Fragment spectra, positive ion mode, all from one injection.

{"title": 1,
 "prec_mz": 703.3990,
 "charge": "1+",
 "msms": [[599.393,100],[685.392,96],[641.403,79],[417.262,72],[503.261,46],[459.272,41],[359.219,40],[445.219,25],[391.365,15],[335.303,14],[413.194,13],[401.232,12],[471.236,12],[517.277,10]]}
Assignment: No confident match or formula. RT = 860 s

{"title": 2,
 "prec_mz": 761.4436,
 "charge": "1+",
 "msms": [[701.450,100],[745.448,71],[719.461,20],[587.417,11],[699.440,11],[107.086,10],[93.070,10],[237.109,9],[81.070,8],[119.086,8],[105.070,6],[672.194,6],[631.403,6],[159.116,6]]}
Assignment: Ion C40H66NaO12+, likely [M+Na]+ of C40H66O12; structure open. This ion alone may not settle the call. (p = 0.71). RT = 828 s

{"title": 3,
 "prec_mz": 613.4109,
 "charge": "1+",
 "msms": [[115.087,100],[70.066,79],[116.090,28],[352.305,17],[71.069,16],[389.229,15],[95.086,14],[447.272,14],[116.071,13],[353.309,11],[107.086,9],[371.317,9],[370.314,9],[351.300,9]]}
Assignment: Fragments with one fitting formula: 116.071 C5H10NO2+, 115.087 C5H11N2O+, 95.086 C7H11+. RT = 829 s

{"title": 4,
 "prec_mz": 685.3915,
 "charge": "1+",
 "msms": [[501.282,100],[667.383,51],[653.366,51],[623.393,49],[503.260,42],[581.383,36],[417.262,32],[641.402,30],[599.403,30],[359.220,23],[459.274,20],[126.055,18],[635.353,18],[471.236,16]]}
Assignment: Losses from the precursor: H2O to 667.383, CH4O to 653.366, CO2 to 641.402. Fragments with one fitting formula: 126.055 C6H8NO2+. RT = 866 s

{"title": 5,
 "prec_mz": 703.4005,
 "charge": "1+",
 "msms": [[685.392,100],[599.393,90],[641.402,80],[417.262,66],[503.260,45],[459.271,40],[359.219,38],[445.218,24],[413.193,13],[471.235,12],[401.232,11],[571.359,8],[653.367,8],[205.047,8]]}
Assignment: Losses from the precursor: H2O to 685.392. RT = 830 s

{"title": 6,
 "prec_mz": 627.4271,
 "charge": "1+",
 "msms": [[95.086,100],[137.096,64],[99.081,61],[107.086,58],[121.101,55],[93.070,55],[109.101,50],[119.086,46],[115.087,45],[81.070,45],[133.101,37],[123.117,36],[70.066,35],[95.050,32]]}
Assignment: Fragments with one fitting formula: 137.096 C9H13O+, 99.081 C6H11O+, 95.086 C7H11+. RT = 851 s

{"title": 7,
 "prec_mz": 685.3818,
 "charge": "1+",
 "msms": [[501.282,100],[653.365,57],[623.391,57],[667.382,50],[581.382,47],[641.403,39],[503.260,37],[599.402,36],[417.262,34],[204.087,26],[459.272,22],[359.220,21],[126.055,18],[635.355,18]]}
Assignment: Fragments with one fitting formula: 126.055 C6H8NO2+. RT = 867 s

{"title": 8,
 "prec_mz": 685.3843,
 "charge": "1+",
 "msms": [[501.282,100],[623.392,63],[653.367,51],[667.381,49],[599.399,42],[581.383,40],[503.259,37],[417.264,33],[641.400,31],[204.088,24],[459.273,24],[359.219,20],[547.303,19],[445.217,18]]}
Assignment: Unassigned. RT = 864 s

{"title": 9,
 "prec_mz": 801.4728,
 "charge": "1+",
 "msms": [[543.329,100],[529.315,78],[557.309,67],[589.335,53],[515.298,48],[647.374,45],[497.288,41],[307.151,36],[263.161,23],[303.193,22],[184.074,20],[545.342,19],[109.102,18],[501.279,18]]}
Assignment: Fragments with one fitting formula: 109.102 C8H13+. RT = 838 s

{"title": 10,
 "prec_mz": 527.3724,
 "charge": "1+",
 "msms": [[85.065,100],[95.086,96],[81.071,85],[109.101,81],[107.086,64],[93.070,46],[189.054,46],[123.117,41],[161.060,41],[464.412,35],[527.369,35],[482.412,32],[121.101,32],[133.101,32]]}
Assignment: Tentative formulas, best first: C33H51O5+, score 0.71. If C33H51O5+: assigned ions: 95.086 C7H11+, 85.065 C5H9O+. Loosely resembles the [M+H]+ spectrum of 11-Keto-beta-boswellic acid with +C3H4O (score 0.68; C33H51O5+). RT = 858 s

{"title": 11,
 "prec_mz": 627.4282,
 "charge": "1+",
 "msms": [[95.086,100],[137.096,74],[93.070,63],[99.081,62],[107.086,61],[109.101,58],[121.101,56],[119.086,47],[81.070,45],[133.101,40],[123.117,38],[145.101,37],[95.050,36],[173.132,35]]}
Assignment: Tentative formulas, best first: C35H63O7S+, score 0.68. The first would be C35H62O7S as [M+H]+. If C35H63O7S+: peaks explained: 137.096 C9H13O+, 95.086 C7H11+. RT = 875 s

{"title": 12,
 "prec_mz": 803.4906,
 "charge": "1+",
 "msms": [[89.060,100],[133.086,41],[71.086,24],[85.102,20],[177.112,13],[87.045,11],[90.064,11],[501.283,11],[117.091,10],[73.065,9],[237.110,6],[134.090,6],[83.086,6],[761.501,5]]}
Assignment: [M+Na]+ of C43H72O12; a weak lead is COC(=O)C(C)C1OC(CC2CC(OC)C(C)C3(O2)OC(C)(C2CCC(C)(C4OC(C5OC(O)(COC(C)=O)C(C)CC5C)CC4C)O2)CC3C)CCC1C or something close to it. This ion alone may not settle the call. (p = 0.50). RT = 853 s

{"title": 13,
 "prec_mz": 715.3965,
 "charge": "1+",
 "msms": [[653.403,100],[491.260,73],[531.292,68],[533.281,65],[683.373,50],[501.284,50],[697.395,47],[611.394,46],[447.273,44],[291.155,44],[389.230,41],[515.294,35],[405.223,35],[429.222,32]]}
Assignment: Losses from the precursor: CH4O to 683.373. RT = 847 s

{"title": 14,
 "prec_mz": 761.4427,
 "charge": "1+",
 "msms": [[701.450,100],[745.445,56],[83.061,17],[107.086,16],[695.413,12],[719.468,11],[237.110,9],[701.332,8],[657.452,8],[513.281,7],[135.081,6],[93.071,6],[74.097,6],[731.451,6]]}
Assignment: Best ion formula, uncertain: C40H66NaO12+. This ion alone may not settle the call. (p = 0.63). RT = 823 s

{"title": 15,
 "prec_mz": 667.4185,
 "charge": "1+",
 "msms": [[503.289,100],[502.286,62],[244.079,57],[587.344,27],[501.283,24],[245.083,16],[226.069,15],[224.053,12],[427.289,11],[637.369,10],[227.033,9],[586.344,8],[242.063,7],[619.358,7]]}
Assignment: Best ion formula, uncertain: C38H60NaO8+. This scan alone may not settle the call. Much of the strong signal is not assigned to this ion. RT = 846 s

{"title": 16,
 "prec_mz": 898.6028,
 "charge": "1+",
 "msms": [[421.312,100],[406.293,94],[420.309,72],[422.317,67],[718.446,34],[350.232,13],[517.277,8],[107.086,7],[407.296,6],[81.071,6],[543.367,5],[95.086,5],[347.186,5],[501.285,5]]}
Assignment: Fragments with one fitting formula: 107.086 C8H11+, 95.086 C7H11+. RT = 839 s

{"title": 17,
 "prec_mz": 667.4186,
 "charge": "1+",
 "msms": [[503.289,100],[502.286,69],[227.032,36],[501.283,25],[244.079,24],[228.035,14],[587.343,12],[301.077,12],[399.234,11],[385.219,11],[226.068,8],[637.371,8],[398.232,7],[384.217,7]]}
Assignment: Best ion formula, uncertain: C38H60NaO8+. This scan alone may not settle the call. Much of the strong signal is not assigned to this ion. RT = 852 s

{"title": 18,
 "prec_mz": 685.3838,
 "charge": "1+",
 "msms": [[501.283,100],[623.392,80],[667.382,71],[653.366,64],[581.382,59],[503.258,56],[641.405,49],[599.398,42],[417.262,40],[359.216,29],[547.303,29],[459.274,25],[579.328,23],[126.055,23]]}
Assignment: Fragments with one fitting formula: 126.055 C6H8NO2+. RT = 868 s

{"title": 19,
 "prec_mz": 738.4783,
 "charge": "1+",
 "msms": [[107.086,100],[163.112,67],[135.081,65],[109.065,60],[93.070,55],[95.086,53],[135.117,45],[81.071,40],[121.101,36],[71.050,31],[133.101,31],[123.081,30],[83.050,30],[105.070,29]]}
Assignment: Best ion formula, uncertain: C40H68NO11+. This ion alone may not settle the call. (p = 0.82). RT = 867 s

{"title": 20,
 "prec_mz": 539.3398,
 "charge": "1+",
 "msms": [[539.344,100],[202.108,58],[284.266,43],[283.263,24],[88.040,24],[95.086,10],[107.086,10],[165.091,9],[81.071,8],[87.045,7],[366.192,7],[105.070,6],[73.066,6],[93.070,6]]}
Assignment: Fragments with one fitting formula: 107.086 C8H11+, 95.086 C7H11+, 88.040 C3H6NO2+. RT = 869 s

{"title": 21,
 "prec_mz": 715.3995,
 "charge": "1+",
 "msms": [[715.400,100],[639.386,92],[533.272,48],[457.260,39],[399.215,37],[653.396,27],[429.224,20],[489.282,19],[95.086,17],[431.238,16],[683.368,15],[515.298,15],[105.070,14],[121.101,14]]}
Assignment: Fragments with one fitting formula: 121.101 C9H13+, 105.070 C8H9+, 95.086 C7H11+. RT = 871 s

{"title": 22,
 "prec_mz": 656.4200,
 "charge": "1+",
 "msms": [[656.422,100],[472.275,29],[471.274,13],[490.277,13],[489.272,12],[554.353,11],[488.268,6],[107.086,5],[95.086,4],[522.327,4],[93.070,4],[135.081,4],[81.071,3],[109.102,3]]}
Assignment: Fragments with one fitting formula: 107.086 C8H11+, 95.086 C7H11+, 93.070 C7H9+. RT = 822 s

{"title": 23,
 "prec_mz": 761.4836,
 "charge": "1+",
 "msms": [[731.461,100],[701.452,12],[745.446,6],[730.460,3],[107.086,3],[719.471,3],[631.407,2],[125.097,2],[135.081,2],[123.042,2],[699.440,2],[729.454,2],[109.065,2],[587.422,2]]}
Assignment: Best ion formula, uncertain: C41H70NaO11+. This scan alone may not settle the call. Much of the strong signal is not assigned to this ion. RT = 841 s

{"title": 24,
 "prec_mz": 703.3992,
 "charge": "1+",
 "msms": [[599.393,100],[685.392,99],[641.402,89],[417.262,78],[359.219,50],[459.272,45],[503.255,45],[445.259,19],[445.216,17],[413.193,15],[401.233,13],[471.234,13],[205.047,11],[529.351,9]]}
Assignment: Unknown. RT = 826 s

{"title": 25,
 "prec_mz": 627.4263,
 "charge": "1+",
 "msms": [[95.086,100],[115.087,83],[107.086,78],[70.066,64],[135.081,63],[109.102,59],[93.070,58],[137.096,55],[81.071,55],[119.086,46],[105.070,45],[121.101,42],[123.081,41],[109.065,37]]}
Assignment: Fragments with one fitting formula: 115.087 C5H11N2O+, 107.086 C8H11+, 95.086 C7H11+. RT = 843 s

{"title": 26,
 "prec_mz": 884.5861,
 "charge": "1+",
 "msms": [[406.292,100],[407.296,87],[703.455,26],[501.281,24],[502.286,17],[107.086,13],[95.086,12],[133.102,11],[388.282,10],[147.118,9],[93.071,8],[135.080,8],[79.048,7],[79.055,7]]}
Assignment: Fragments with one fitting formula: 135.080 C9H11O+, 107.086 C8H11+, 95.086 C7H11+. RT = 857 s

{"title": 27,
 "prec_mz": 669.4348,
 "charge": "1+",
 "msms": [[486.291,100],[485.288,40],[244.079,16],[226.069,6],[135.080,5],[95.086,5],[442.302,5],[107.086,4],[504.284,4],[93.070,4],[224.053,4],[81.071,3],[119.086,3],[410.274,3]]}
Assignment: Fragments with one fitting formula: 135.080 C9H11O+, 95.086 C7H11+. RT = 827 s

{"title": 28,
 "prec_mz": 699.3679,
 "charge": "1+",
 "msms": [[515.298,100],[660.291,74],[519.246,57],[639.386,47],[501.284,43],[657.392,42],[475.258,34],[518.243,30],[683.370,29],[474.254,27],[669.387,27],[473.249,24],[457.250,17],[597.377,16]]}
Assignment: Unknown. RT = 849 s

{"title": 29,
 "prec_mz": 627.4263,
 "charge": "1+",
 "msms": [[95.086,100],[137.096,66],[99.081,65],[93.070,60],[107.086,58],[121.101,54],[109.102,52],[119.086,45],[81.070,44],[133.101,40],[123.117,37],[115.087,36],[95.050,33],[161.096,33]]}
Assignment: Fragments with one fitting formula: 137.096 C9H13O+, 99.081 C6H11O+, 95.086 C7H11+. RT = 851 s

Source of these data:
Sample origin: Streptomyces scabies
Acquired on: Q Exactive
Genotype: knockout
Extract: methanol
Medium: YMS
Project: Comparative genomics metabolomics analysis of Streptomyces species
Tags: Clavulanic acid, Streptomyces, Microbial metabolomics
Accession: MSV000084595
